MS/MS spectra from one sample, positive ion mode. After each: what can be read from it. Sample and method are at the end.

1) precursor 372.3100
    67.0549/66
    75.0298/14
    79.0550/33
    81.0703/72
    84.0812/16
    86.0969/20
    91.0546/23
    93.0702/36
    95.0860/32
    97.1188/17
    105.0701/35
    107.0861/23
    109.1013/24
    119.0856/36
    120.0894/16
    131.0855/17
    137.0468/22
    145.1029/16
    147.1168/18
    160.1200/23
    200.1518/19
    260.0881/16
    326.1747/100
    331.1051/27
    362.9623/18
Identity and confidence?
Ion formula C21H42NO4+; adduct and structure open. Elutes at 4.9 min.
Peaks: 67.0549 C5H7+; 79.0550 C6H7+; 81.0703 C6H9+; 84.0812 C5H10N+; 86.0969 C5H12N+; 91.0546 C7H7+; 93.0702 C7H9+; 95.0860 C7H11+; 105.0701 C8H9+; 107.0861 C8H11+; 109.1013 C8H13+; 119.0856 C9H11+; 131.0855 C10H11+; 145.1029 C11H13+; 147.1168 C11H15+

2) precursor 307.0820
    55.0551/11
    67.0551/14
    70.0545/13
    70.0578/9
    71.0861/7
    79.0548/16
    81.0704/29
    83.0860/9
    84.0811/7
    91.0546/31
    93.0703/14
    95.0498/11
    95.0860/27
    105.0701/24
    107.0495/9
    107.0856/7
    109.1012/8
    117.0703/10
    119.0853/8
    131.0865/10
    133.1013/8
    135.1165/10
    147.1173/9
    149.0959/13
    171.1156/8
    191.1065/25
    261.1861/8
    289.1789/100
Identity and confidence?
Tentative composition C15H15O7+. The call may need more than this one scan. Elutes at 4.8 min.
Peaks: 55.0551 C4H7+; 67.0551 C5H7+; 79.0548 C6H7+; 81.0704 C6H9+; 91.0546 C7H7+; 93.0703 C7H9+; 95.0498 C6H7O+; 95.0860 C7H11+; 105.0701 C8H9+; 107.0495 C7H7O+; 107.0856 C8H11+; 117.0703 C9H9+; 119.0853 C9H11+; 131.0865 C10H11+; 191.1065 C12H15O2+

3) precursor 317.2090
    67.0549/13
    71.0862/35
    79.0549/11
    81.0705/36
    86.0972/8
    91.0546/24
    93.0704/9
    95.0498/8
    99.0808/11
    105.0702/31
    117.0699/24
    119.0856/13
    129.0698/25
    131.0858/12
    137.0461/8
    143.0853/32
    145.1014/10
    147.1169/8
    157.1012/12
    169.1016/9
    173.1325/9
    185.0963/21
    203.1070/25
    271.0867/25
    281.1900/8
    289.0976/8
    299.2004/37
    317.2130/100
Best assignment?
Neutral losses: H2O to 299.2004, 2 H2O to 281.1900. By mass alone: 169.1016 C13H13+, 145.1014 C11H13+, 131.0858 C10H11+, 119.0856 C9H11+, 105.0702 C8H9+, 93.0704 C7H9+, 91.0546 C7H7+, 86.0972 C5H12N+, 81.0705 C6H9+, 79.0549 C6H7+, 71.0862 C5H11+, 67.0549 C5H7+. No formula scored well. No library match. Elutes at 4.8 min.

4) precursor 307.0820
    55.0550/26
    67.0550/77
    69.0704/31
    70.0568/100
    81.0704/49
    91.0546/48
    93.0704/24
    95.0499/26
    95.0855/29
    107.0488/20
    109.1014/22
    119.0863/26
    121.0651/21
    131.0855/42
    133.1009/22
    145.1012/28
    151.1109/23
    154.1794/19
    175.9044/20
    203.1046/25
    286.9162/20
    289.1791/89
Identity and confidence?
Tentative composition C15H15O7+. The call may need more than this one scan. Elutes at 5.0 min.
Peaks: 55.0550 C4H7+; 67.0550 C5H7+; 69.0704 C5H9+; 81.0704 C6H9+; 91.0546 C7H7+; 93.0704 C7H9+; 95.0499 C6H7O+; 95.0855 C7H11+; 107.0488 C7H7O+; 119.0863 C9H11+; 121.0651 C8H9O+; 131.0855 C10H11+; 145.1012 C11H13+

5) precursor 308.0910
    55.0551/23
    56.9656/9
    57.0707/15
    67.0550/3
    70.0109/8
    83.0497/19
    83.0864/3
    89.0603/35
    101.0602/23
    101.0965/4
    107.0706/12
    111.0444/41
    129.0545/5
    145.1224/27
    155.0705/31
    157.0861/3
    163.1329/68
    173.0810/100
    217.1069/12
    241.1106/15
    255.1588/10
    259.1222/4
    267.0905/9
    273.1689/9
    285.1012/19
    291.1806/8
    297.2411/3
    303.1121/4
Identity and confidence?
By mass alone: 107.0706 C4H11O3+, 89.0603 C4H9O2+, 57.0707 C4H9+, 55.0551 C4H7+. Formula candidates: C10H18N3O6S+, score 0.14. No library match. Elutes at 4.9 min.

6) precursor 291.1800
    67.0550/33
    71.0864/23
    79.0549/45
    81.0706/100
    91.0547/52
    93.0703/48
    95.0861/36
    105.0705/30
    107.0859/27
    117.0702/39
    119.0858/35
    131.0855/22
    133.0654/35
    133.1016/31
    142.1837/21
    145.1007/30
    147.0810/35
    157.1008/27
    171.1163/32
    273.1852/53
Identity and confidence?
Tentative composition C14H27O6+. Elutes at 4.8 min.
Peaks: 67.0550 C5H7+; 71.0864 C5H11+; 79.0549 C6H7+; 81.0706 C6H9+; 91.0547 C7H7+; 93.0703 C7H9+; 95.0861 C7H11+; 105.0705 C8H9+; 107.0859 C8H11+; 117.0702 C9H9+; 119.0858 C9H11+; 131.0855 C10H11+; 133.0654 C9H9O+; 133.1016 C10H13+; 145.1007 C11H13+; 147.0810 C10H11O+; 157.1008 C12H13+; 171.1163 C13H15+

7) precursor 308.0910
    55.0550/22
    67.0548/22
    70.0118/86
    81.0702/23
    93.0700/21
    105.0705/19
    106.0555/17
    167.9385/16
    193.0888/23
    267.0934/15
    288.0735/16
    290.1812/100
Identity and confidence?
By mass alone: 105.0705 C8H9+, 93.0700 C7H9+, 81.0702 C6H9+, 67.0548 C5H7+, 55.0550 C4H7+. No formula scored well. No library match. Elutes at 4.8 min.

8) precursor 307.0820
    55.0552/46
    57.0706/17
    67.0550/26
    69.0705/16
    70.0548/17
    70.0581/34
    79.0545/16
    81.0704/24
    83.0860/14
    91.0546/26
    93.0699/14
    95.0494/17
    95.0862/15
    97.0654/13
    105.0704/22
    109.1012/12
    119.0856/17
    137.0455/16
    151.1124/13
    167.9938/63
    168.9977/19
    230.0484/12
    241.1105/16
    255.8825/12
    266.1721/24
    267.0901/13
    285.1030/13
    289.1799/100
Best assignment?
Tentative composition C16H11N4O3+. The call may need more than this one scan. Elutes at 4.9 min.

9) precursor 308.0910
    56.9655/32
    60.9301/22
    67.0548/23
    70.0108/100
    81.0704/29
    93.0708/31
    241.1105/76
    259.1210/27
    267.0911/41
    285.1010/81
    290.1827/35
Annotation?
By mass alone: 93.0708 C7H9+, 81.0704 C6H9+, 67.0548 C5H7+. No formula scored well. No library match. Elutes at 4.8 min.

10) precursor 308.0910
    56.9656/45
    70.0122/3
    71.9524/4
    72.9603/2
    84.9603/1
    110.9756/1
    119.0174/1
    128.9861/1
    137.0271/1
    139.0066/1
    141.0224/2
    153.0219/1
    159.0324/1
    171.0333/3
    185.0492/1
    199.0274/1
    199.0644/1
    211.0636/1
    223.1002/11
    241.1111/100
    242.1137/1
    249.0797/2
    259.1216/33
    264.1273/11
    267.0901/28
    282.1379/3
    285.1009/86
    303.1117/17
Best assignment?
Likely metal adduct ion. Elutes at 4.9 min.

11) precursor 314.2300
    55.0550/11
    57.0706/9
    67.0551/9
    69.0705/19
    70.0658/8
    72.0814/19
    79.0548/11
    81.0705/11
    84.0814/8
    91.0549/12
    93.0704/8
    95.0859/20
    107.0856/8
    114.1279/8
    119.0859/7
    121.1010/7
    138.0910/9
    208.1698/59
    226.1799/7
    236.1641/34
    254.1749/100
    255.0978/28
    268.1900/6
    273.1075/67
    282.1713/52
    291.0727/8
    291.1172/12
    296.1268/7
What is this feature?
By mass alone: 114.1279 C7H16N+, 107.0856 C8H11+, 95.0859 C7H11+, 93.0704 C7H9+, 91.0549 C7H7+, 84.0814 C5H10N+, 81.0705 C6H9+, 79.0548 C6H7+, 72.0814 C4H10N+, 70.0658 C4H8N+, 69.0705 C5H9+, 67.0551 C5H7+, 57.0706 C4H9+, 55.0550 C4H7+. No formula scored well. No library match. Elutes at 4.9 min.

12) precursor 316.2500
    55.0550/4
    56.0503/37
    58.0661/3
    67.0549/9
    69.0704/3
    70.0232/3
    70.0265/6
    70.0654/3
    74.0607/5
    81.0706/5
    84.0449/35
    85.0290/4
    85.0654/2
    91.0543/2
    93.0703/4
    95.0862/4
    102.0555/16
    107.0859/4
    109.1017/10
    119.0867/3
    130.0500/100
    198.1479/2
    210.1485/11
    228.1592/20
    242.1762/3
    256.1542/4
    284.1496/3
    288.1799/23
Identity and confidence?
Tentative composition C17H34NO4+. This scan alone may not settle the call. Elutes at 4.9 min.
Peaks: 55.0550 C4H7+; 56.0503 C3H6N+; 67.0549 C5H7+; 74.0607 C3H8NO+; 81.0706 C6H9+; 84.0449 C4H6NO+; 102.0555 C4H8NO2+; 109.1017 C8H13+; 130.0500 C5H8NO3+; 228.1592 C12H22NO3+ (loss of C5H12O)

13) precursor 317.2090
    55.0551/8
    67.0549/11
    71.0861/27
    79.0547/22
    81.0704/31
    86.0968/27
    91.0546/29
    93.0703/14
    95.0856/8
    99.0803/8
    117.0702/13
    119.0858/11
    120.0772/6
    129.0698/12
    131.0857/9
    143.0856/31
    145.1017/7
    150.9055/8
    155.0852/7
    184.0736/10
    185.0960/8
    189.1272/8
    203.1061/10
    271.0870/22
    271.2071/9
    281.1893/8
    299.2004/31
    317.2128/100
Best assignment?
Neutral losses: H2O to 299.2004, 2 H2O to 281.1893. By mass alone: 145.1017 C11H13+, 131.0857 C10H11+, 119.0858 C9H11+, 117.0702 C9H9+, 95.0856 C7H11+, 93.0703 C7H9+, 91.0546 C7H7+, 86.0968 C5H12N+, 81.0704 C6H9+, 79.0547 C6H7+, 71.0861 C5H11+, 67.0549 C5H7+, 55.0551 C4H7+. No formula scored well. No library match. Elutes at 4.8 min.

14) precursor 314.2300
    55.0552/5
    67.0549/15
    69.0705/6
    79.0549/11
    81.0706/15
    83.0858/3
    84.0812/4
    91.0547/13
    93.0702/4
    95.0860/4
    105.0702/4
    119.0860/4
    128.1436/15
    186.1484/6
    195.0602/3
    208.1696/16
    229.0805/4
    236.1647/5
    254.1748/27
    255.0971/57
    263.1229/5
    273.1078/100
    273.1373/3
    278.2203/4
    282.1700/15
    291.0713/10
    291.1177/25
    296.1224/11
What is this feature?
Tentative composition C17H32NO4+. This scan alone may not settle the call. Some main peaks are unassigned, so the spectrum may be mixed. Elutes at 4.9 min.

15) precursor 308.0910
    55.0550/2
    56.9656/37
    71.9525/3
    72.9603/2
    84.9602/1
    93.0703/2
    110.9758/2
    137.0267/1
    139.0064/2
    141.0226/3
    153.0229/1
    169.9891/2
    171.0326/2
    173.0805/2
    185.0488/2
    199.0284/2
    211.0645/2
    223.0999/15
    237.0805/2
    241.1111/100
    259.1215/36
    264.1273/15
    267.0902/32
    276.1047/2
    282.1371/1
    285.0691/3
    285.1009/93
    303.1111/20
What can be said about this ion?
Likely metal adduct ion. Elutes at 4.9 min.

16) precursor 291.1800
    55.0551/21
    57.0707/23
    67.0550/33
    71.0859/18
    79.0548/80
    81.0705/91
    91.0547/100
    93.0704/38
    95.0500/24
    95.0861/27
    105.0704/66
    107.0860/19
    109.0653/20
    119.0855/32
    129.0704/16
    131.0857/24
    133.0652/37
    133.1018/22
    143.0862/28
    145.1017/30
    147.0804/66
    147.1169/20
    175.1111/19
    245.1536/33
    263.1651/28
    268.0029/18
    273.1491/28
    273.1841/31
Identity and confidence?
Tentative composition C14H27O6+. Elutes at 4.8 min.
Peaks: 55.0551 C4H7+; 57.0707 C4H9+; 67.0550 C5H7+; 71.0859 C5H11+; 79.0548 C6H7+; 81.0705 C6H9+; 91.0547 C7H7+; 93.0704 C7H9+; 95.0500 C6H7O+; 95.0861 C7H11+; 105.0704 C8H9+; 107.0860 C8H11+; 109.0653 C7H9O+; 119.0855 C9H11+; 129.0704 C10H9+; 131.0857 C10H11+; 133.0652 C9H9O+; 133.1018 C10H13+; 143.0862 C11H11+; 145.1017 C11H13+; 147.0804 C10H11O+; 147.1169 C11H15+; 175.1111 C12H15O+

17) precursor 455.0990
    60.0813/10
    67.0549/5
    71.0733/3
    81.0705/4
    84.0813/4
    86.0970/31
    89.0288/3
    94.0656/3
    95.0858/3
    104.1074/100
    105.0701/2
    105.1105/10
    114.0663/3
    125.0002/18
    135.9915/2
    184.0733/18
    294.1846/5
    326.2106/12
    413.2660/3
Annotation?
By mass alone: 104.1074 C5H14NO+, 86.0970 C5H12N+, 60.0813 C3H10N+. No formula scored well. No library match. Elutes at 4.8 min.

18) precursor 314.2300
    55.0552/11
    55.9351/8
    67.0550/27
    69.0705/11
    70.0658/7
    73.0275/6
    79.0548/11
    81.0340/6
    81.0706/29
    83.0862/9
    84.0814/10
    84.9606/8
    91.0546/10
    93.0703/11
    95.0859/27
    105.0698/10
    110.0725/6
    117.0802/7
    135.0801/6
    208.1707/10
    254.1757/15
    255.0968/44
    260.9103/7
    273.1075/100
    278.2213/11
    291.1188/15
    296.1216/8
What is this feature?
Tentative composition C17H32NO4+. This scan alone may not settle the call. Elutes at 4.9 min.

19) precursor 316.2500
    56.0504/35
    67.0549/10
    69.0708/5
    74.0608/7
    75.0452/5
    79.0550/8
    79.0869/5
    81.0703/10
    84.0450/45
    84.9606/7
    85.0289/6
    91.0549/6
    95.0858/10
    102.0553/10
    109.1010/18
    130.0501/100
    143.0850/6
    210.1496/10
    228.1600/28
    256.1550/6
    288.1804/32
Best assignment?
Tentative composition C17H34NO4+. This scan alone may not settle the call. Elutes at 5.0 min.
Peaks: 56.0504 C3H6N+; 67.0549 C5H7+; 69.0708 C5H9+; 74.0608 C3H8NO+; 75.0452 C3H7O2+; 79.0550 C6H7+; 81.0703 C6H9+; 84.0450 C4H6NO+; 85.0289 C4H5O2+; 91.0549 C7H7+; 95.0858 C7H11+; 102.0553 C4H8NO2+; 109.1010 C8H13+; 130.0501 C5H8NO3+; 143.0850 C11H11+; 228.1600 C12H22NO3+ (loss of C5H12O)

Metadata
Species: Papio
MS platform: Q Exactive
Preparation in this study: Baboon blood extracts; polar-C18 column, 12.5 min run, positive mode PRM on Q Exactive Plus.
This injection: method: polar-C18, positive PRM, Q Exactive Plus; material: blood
Title: Massive UTEP BB Pos PRM 04192019
MassIVE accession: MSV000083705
